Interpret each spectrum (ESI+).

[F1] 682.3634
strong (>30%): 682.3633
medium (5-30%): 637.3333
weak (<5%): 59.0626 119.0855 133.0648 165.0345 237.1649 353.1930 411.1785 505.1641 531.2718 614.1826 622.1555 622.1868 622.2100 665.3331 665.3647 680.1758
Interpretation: Low-mass fragments fit 119.0855 C9H11+. Retention 202 s.

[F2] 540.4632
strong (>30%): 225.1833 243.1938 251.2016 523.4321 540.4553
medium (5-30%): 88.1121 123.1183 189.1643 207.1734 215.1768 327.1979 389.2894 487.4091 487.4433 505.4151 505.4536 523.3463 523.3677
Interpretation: Low-mass fragments fit 88.1121 C5H14N+. Retention 204 s.

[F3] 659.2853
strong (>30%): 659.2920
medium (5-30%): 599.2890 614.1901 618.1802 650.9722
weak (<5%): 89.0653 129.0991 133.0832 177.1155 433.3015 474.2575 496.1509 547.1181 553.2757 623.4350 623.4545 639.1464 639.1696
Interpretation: Ion formula probably C33H50NaO8P2+. Another ion of the same compound would help confirm this. Retention 205 s.

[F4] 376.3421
strong (>30%): 133.0861 341.3040 [C21H41O3+ (H2O + NH3 lost)] 359.3170 [C21H43O4+ (NH3 lost)] 376.3416 [C21H46NO4+ (precursor)]
medium (5-30%): 57.0725 88.1133 89.0631 98.9850 177.1159 183.2059 256.9640 293.1623 293.2011 315.2872 315.2986 334.2254 359.1897 359.2889
Interpretation: Likely formula C21H42O4 ([M+NH4]+, ion C21H46NO4+). A better scan would help confirm this. Confidence 0.82. Retention 209 s.

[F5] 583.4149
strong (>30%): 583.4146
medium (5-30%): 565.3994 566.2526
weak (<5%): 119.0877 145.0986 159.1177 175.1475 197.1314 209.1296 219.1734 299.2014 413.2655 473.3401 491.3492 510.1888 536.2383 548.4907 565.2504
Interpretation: Ion formula probably C40H55O3+. Retention 212 s.

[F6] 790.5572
strong (>30%): 790.5568 [C42H81NO10P+ (precursor)]
medium (5-30%): 184.0729 [C5H15NO4P+] 772.5457 [C42H79NO9P+ (H2O lost)]
weak (<5%): 650.4384 [C33H65NO9P+] 690.4684 [C36H69NO9P+] 788.0330
Interpretation: Ion formula probably C42H81NO10P+. Likely class: Glycerophospholipids. Confidence 0.90. Retention 213 s.

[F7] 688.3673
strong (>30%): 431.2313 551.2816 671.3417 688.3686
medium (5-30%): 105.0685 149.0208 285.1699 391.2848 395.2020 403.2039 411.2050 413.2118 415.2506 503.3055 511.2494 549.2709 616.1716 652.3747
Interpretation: Precursor loses NH3 to 671.3417. Ranked ion formulas (unconfirmed): C32H59NNaO11S+ 0.11. Retention 218 s.

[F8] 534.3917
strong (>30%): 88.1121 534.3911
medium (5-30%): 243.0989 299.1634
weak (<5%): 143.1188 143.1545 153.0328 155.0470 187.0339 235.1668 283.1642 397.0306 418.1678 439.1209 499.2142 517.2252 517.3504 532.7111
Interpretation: Low-mass fragments fit 143.1545 C8H19N2+, 143.1188 C7H15N2O+, 88.1121 C5H14N+. Retention 219 s.

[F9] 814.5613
strong (>30%): 814.5560 [C44H81NO10P+ (precursor)]
medium (5-30%): 184.0728 [C5H15NO4P+] 796.5475 [C44H79NO9P+ (H2O lost)]
weak (<5%): 413.2664 414.2676 778.5306
Interpretation: Ion formula probably C44H81NO10P+. Likely class: Glycerophospholipids. Confidence 0.83. Retention 221 s.

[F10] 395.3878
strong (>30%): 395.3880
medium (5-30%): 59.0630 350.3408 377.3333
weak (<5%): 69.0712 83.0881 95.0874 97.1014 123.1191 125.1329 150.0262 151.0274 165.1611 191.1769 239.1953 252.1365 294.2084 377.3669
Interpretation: Composition C26H51O2+; not identified further. A better scan would help confirm this. Retention 224 s.

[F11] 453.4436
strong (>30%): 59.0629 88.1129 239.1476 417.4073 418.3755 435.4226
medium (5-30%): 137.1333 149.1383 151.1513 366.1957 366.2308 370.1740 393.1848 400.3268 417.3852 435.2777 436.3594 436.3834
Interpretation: Low-mass fragments fit 137.1333 C10H17+, 88.1129 C5H14N+. Retention 225 s.

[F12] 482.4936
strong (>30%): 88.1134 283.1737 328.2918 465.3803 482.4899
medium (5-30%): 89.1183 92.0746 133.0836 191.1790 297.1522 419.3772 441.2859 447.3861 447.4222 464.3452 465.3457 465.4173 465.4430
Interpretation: Unknown. Retention 225 s.

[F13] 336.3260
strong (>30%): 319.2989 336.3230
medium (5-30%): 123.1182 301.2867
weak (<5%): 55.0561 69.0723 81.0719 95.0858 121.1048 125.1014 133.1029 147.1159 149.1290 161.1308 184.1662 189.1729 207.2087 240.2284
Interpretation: Precursor loses NH3 to 319.2989. Low-mass fragments fit 95.0858 C7H11+. Ranked ion formulas (unconfirmed): C22H42NO+ 0.40. Retention 226 s.

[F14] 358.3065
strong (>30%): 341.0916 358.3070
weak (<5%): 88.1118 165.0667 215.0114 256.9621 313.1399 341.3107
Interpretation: Ion formula probably C22H41NNaO+. Another ion of the same compound would help confirm this. Retention 227 s.

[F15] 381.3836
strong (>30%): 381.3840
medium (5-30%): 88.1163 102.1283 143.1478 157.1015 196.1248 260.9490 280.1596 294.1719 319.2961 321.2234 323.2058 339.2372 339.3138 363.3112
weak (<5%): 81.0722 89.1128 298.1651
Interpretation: Low-mass fragments fit 157.1015 C12H13+, 102.1283 C6H16N+. Retention 227 s.

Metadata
Sample origin: Homo sapiens
Treatment: peak exercise
Method: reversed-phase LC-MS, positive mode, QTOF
Clinical group: healthy control
Material: plasma
Dataset: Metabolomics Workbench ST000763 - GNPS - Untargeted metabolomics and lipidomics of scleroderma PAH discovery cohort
